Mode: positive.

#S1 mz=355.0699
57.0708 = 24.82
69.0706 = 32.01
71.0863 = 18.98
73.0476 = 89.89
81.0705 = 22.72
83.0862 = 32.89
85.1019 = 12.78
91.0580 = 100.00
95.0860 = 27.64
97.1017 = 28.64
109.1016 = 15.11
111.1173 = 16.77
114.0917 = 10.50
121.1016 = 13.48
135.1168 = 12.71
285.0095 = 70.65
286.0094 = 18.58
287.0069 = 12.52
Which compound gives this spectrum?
Likely siloxane background ion. (p = 0.95). Retention time: 17.3 min.

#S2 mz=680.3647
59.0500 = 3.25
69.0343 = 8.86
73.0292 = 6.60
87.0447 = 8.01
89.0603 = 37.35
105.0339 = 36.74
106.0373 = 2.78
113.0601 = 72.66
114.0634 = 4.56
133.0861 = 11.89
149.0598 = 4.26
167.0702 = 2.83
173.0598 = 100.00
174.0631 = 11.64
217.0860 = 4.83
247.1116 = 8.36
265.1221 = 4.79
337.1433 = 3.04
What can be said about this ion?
Small ions: 133.0861 C6H13O3+, 113.0601 C6H9O2+, 89.0603 C4H9O2+, 87.0447 C4H7O2+, 73.0292 C3H5O2+, 69.0343 C4H5O+. Retention time: 17.3 min.

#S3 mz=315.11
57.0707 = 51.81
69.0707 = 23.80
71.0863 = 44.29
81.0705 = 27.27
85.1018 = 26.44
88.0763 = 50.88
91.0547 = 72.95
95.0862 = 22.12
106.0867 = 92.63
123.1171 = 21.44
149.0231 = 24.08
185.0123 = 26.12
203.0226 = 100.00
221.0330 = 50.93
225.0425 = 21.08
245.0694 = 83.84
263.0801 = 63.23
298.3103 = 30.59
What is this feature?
Likely metal adduct ion. (p = 0.51). Retention time: 17.3 min.

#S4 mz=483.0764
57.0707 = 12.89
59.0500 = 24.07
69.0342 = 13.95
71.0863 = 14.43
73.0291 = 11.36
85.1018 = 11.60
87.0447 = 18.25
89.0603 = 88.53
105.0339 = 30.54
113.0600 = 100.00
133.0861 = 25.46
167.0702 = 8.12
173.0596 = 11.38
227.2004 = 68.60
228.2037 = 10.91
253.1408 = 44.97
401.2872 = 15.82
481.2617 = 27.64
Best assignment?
Small ions: 133.0861 C6H13O3+, 113.0600 C6H9O2+, 89.0603 C4H9O2+, 87.0447 C4H7O2+, 85.1018 C6H13+, 73.0291 C3H5O2+, 71.0863 C5H11+, 69.0342 C4H5O+, 59.0500 C3H7O+, 57.0707 C4H9+. Retention time: 17.3 min.

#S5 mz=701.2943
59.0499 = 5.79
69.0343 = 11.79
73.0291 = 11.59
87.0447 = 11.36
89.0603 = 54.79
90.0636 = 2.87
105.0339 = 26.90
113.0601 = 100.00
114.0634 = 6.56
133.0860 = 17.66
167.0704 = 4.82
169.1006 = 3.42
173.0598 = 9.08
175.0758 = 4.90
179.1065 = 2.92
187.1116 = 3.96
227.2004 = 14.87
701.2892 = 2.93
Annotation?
Small ions: 113.0601 C6H9O2+, 89.0603 C4H9O2+, 87.0447 C4H7O2+, 73.0291 C3H5O2+, 69.0343 C4H5O+, 59.0499 C3H7O+. Retention time: 17.3 min.

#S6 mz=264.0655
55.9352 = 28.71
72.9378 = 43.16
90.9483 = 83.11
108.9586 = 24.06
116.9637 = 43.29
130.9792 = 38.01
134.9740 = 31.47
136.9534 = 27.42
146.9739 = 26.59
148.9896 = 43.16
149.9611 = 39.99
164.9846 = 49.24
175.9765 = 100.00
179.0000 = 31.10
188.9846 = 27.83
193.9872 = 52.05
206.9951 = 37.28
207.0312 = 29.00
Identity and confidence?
Reads as iron adduct ion (FeC10H19NO2Na+). (p = 0.88). Retention time: 17.3 min.

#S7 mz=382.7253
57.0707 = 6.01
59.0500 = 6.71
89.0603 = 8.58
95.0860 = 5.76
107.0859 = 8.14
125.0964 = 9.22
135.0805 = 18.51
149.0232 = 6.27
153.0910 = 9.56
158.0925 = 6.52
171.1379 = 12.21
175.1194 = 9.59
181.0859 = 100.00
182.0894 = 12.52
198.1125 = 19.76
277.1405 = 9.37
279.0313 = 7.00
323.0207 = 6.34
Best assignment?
Small ions: 158.0925 C6H12N3O2+, 125.0964 C8H13O+, 107.0859 C8H11+, 95.0860 C7H11+, 89.0603 C4H9O2+, 59.0500 C3H7O+, 57.0707 C4H9+. Retention time: 17.3 min.

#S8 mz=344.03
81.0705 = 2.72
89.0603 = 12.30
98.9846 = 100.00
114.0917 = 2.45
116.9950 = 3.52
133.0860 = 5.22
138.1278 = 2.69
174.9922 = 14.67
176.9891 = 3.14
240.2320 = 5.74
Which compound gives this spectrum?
Small ions: 89.0603 C4H9O2+. Retention time: 17.3 min.

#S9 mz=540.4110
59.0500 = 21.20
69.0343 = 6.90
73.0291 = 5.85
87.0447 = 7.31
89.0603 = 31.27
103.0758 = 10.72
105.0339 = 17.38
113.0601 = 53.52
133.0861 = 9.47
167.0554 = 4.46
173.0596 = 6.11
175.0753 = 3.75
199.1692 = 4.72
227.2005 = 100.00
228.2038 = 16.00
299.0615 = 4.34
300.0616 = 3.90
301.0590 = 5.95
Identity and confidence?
Small ions: 133.0861 C6H13O3+, 113.0601 C6H9O2+, 103.0758 C5H11O2+, 89.0603 C4H9O2+, 87.0447 C4H7O2+, 73.0291 C3H5O2+, 69.0343 C4H5O+, 59.0500 C3H7O+. Retention time: 17.3 min.

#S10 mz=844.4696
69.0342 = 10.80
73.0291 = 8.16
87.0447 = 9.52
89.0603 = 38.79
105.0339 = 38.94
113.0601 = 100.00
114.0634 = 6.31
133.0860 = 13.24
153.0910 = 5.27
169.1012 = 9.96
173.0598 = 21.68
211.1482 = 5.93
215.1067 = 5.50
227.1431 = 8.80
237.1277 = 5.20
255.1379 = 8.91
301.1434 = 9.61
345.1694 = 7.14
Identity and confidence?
Small ions: 113.0601 C6H9O2+, 89.0603 C4H9O2+, 87.0447 C4H7O2+, 73.0291 C3H5O2+, 69.0342 C4H5O+. Retention time: 17.3 min.

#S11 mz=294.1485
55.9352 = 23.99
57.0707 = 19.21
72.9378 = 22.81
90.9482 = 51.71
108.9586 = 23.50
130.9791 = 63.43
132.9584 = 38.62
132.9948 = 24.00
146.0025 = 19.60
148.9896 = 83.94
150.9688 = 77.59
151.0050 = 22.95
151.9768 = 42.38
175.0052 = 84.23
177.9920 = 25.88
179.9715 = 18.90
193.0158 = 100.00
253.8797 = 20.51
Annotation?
Small ions: 57.0707 C4H9+. Retention time: 17.3 min.

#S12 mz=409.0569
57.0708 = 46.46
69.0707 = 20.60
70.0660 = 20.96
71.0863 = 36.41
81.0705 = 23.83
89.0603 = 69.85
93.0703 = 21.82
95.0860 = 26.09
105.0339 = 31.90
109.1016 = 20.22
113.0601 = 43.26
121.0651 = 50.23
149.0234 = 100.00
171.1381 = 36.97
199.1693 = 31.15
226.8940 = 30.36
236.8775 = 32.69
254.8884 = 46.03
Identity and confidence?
Small ions: 121.0651 C8H9O+, 113.0601 C6H9O2+, 109.1016 C8H13+, 95.0860 C7H11+, 93.0703 C7H9+, 89.0603 C4H9O2+, 81.0705 C6H9+, 71.0863 C5H11+, 69.0707 C5H9+. Retention time: 17.3 min.

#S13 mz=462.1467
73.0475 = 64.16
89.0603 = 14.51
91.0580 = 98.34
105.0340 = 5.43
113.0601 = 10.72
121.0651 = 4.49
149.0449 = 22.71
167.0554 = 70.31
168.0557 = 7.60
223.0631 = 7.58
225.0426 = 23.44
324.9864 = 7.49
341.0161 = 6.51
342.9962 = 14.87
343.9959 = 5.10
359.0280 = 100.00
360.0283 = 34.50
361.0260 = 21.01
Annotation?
Likely siloxane background ion. (p = 0.95). Retention time: 17.3 min.

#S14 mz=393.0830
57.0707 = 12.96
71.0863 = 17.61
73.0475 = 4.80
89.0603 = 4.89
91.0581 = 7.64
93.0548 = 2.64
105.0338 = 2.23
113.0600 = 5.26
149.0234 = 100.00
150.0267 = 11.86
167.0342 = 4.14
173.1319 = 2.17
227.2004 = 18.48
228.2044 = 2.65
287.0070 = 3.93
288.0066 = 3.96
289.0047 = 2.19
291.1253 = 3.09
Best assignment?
Small ions: 113.0600 C6H9O2+, 71.0863 C5H11+, 57.0707 C4H9+. Retention time: 17.3 min.

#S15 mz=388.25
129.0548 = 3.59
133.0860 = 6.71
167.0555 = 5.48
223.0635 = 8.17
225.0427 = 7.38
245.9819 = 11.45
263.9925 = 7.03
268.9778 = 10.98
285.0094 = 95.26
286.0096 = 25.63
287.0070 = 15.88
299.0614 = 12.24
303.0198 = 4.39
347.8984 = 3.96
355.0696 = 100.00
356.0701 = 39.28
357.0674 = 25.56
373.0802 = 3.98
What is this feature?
Likely siloxane background ion. (p = 0.95). Retention time: 17.4 min.

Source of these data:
Organism: Theonella swinhoei
Instrument: Q Exactive
Preparation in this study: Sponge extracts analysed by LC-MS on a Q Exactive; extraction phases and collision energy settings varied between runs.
Project: Theonella swinhoei (white chemotype)
